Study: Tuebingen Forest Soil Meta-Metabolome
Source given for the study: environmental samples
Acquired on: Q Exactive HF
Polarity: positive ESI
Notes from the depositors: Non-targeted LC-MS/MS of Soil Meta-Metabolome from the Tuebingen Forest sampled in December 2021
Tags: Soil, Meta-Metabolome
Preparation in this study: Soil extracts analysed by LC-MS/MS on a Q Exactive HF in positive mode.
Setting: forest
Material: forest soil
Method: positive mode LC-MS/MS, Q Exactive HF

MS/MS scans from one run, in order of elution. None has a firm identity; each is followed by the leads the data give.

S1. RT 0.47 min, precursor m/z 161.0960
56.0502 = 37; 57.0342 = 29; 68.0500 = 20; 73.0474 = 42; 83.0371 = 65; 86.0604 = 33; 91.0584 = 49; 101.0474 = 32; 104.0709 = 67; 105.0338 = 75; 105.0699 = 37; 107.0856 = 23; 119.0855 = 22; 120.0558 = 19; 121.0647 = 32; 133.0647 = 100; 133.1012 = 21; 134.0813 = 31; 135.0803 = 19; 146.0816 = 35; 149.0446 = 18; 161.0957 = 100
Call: Ion formula probably C11H13O+.

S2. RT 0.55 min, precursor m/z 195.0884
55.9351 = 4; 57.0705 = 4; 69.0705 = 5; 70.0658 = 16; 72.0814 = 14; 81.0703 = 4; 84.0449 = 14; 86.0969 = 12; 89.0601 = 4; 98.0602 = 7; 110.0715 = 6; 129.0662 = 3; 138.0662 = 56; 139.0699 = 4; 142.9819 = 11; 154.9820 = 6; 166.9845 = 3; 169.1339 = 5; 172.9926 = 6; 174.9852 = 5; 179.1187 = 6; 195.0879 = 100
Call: Fragments with one fitting formula: 138.0662 C6H8N3O+, 110.0715 C5H8N3+, 98.0602 C5H8NO+, 89.0601 C4H9O2+, 86.0969 C5H12N+, 84.0449 C4H6NO+, 72.0814 C4H10N+, 70.0658 C4H8N+, 69.0705 C5H9+. Commonly read as 86.0969 (leucine or isoleucine immonium), 84.0449 (glutamate or glutamine fragment), 70.0658 (proline immonium), though other structures fit.

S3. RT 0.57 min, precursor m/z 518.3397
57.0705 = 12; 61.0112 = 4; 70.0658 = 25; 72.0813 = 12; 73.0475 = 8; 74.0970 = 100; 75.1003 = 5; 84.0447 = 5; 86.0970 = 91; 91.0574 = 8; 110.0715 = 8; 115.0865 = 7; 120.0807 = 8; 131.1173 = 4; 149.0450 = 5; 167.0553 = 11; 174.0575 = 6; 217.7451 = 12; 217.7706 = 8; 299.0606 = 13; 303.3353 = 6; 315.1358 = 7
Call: Fragments with one fitting formula: 149.0450 C5H9O5+, 120.0807 C8H10N+, 115.0865 C5H11N2O+, 110.0715 C5H8N3+, 86.0970 C5H12N+, 84.0447 C4H6NO+, 74.0970 C4H12N+, 72.0813 C4H10N+, 70.0658 C4H8N+, 57.0705 C4H9+. Commonly read as 86.0970 (leucine or isoleucine immonium), 70.0658 (proline immonium), though other structures fit.

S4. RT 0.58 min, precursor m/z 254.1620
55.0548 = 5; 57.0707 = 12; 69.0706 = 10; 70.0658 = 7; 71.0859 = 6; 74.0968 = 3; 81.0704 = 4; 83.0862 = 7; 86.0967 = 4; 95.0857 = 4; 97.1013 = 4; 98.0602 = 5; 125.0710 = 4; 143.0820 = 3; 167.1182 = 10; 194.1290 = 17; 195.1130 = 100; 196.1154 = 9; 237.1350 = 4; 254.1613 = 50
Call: Tentatively Verpacamide A, NC(N)=NCCCC1NC(=O)C2CCCN2C1=O or a related isomer (C11H19N5O2, [M+H]+). Likely class: Carboxylic acids and derivatives.
Ranked candidates for C11H19N5O2 [M+H]+: Verpacamide A, NC(N)=NCCCC1NC(=O)C2CCCN2C1=O (55%) | none of these (45%)
Peak assignments: 55.0548 = C4H7+ | 57.0707 = C4H9+ | 69.0706 = C5H9+ | 70.0658 = C4H8N+ | 71.0859 = C5H11+ | 83.0862 = C6H11+ | 95.0857 = C7H11+ | 97.1013 = C7H13+ | 98.0602 = C5H8NO+ | 167.1182 = C9H15N2O+ | 194.1290 = C10H16N3O+ | 195.1130 = C10H15N2O2+ | 254.1613 = C11H20N5O2+ (precursor)

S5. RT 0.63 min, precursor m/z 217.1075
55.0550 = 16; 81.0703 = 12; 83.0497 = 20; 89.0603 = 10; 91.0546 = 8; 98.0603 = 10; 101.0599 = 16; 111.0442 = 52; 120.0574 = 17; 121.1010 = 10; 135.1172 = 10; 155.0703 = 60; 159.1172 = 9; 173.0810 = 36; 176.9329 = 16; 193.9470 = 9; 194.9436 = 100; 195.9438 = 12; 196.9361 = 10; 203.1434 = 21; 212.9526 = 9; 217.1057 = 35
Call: Ion formula probably C10H17O5+. This spectrum alone may not be enough to confirm it.
Ranked candidates for C10H16O5 [M+H]+: Lactone G (AA-DEG), O=C1CCCCC(=O)OCCOCCO1 (41%) | none of these (59%)
Peak assignments: 55.0550 = C4H7+ | 81.0703 = C6H9+ | 83.0497 = C5H7O+ | 89.0603 = C4H9O2+ | 91.0546 = C7H7+ | 101.0599 = C5H9O2+ | 111.0442 = C6H7O2+ | 120.0574 = C8H8O+• | 121.1010 = C9H13+ | 155.0703 = C8H11O3+ | 173.0810 = C8H13O4+ | 217.1057 = C10H17O5+ (precursor)

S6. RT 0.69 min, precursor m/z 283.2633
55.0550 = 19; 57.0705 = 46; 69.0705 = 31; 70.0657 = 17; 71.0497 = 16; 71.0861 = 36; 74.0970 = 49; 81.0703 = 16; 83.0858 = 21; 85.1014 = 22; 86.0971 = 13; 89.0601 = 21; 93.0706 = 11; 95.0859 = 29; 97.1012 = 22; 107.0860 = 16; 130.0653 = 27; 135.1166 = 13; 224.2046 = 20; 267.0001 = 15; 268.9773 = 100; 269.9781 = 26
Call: Fragments with one fitting formula: 97.1012 C7H13+, 95.0859 C7H11+, 89.0601 C4H9O2+, 85.1014 C6H13+, 83.0858 C6H11+, 81.0703 C6H9+, 74.0970 C4H12N+, 71.0861 C5H11+, 71.0497 C4H7O+, 70.0657 C4H8N+, 69.0705 C5H9+. Commonly read as 89.0601 (polyethylene glycol unit), 70.0657 (proline immonium), though other structures fit.

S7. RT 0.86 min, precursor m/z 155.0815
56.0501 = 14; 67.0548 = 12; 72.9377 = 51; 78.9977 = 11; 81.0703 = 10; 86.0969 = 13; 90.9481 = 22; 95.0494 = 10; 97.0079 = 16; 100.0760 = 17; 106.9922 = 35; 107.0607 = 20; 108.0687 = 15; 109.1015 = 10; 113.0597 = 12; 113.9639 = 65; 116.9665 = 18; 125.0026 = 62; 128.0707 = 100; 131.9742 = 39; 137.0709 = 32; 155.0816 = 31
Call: C7H11N2O2+; most likely C7H10N2O2 as [M+H]+. No structure assigned. Much of the strong signal is not assigned to this ion.

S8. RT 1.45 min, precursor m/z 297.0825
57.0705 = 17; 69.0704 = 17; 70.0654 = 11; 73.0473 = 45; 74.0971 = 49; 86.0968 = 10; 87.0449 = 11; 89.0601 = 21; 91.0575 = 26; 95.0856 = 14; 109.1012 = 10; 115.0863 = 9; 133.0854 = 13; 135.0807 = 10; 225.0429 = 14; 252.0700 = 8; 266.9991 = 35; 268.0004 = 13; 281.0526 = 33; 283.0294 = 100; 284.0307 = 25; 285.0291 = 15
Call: Fragments with one fitting formula: 95.0856 C7H11+, 89.0601 C4H9O2+, 86.0968 C5H12N+, 74.0971 C4H12N+, 70.0654 C4H8N+, 69.0704 C5H9+, 57.0705 C4H9+. Commonly read as 89.0601 (polyethylene glycol unit), though other structures fit.
